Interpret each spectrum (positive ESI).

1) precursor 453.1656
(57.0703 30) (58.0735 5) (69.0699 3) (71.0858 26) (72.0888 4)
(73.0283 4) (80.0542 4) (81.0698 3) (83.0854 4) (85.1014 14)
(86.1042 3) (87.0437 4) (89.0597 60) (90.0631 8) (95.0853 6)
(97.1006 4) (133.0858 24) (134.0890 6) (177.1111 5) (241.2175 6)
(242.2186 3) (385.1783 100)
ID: Ranked ion formulas (unconfirmed): C22H30O8P+ (73% of fragment height). Fragments with one fitting formula: 133.0858 C6H13O3+, 95.0853 C7H11+, 89.0597 C4H9O2+, 85.1014 C6H13+, 71.0858 C5H11+, 57.0703 C4H9+. Commonly read as 133.0858 (polyethylene glycol unit), 89.0597 (polyethylene glycol unit), though other structures fit. Observed at 6.8 min.

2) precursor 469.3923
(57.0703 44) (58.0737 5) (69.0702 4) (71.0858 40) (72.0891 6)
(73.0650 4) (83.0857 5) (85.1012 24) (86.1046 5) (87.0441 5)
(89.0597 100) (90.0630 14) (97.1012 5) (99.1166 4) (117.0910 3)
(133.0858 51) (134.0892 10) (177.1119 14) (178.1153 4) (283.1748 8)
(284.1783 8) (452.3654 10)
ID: Best ion formula, uncertain: C24H54NO7+. The selected precursor is its M+1 isotope peak. Observed at 6.9 min.

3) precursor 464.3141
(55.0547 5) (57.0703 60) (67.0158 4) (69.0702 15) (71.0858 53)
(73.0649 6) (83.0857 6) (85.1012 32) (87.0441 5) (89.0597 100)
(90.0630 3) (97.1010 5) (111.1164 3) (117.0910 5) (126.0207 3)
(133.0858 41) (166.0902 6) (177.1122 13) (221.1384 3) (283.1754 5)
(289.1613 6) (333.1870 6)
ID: Best ion formula, uncertain: C23H47NO6P+. This scan alone may not settle the call. Observed at 7.0 min.
Peak formulas, by exact mass: m/z 55.0547 C4H7+; m/z 57.0703 C4H9+; m/z 69.0702 C5H9+; m/z 71.0858 C5H11+; m/z 73.0649 C4H9O+; m/z 83.0857 C6H11+; m/z 85.1012 C6H13+; m/z 87.0441 C4H7O2+; m/z 97.1010 C7H13+; m/z 117.0910 C6H13O2+

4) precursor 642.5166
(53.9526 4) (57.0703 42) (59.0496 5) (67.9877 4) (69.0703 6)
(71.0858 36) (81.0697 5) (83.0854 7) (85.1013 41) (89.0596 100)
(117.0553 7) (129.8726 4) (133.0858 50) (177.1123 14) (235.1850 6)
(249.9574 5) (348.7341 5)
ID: Tentatively CCCCCCCCCCCCCCCOCCOCCOCCOCCOCCOCCOCCOCCOCCO or a related isomer (C33H68O10, [M+NH4]+). Likely class: Organooxygen compounds. Observed at 7.5 min.
Possible structures for C33H68O10 [M+NH4]+ (probability): CCCCCCCCCCCCCCCOCCOCCOCCOCCOCCOCCOCCOCCOCCO (0.35); other (0.65)
Peak formulas, by exact mass: m/z 57.0703 C4H9+; m/z 59.0496 C3H7O+; m/z 69.0703 C5H9+; m/z 71.0858 C5H11+; m/z 81.0697 C6H9+; m/z 83.0854 C6H11+; m/z 85.1013 C6H13+; m/z 89.0596 C4H9O2+; m/z 117.0553 C5H9O3+; m/z 133.0858 C6H13O3+; m/z 177.1123 C8H17O4+

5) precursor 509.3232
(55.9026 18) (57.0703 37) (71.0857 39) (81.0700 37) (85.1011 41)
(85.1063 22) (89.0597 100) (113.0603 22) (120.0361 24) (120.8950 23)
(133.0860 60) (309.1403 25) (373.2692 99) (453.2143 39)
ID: Best ion formula, uncertain: C30H46NaO5+. Another ion of the same compound would help confirm this. Observed at 7.6 min.
Peak formulas, by exact mass: m/z 57.0703 C4H9+; m/z 71.0857 C5H11+; m/z 81.0700 C6H9+; m/z 85.1011 C6H13+; m/z 113.0603 C6H9O2+

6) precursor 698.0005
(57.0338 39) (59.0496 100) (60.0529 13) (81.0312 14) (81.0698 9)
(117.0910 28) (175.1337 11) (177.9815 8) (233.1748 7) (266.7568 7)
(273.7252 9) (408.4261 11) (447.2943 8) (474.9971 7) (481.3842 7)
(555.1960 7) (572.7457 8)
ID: Fragments with one fitting formula: 117.0910 C6H13O2+, 81.0698 C6H9+, 59.0496 C3H7O+, 57.0338 C3H5O+. Observed at 8.7 min.

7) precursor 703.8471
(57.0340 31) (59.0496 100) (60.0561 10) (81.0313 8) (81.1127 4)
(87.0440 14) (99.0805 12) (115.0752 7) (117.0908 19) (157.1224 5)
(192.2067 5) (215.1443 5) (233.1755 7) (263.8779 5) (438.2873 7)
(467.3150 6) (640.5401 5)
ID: Fragments with one fitting formula: 157.1224 C9H17O2+, 117.0908 C6H13O2+, 115.0752 C6H11O2+, 99.0805 C6H11O+, 87.0440 C4H7O2+, 59.0496 C3H7O+, 57.0340 C3H5O+. Observed at 9.0 min.

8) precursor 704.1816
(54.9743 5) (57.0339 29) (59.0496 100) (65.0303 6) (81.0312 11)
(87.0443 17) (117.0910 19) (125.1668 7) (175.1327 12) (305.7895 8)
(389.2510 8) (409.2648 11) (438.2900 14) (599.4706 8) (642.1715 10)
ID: Fragments with one fitting formula: 117.0910 C6H13O2+, 87.0443 C4H7O2+, 59.0496 C3H7O+, 57.0339 C3H5O+. Observed at 9.2 min.

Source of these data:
Source given for the study: environmental samples
Mass spectrometer: Q Exactive
Run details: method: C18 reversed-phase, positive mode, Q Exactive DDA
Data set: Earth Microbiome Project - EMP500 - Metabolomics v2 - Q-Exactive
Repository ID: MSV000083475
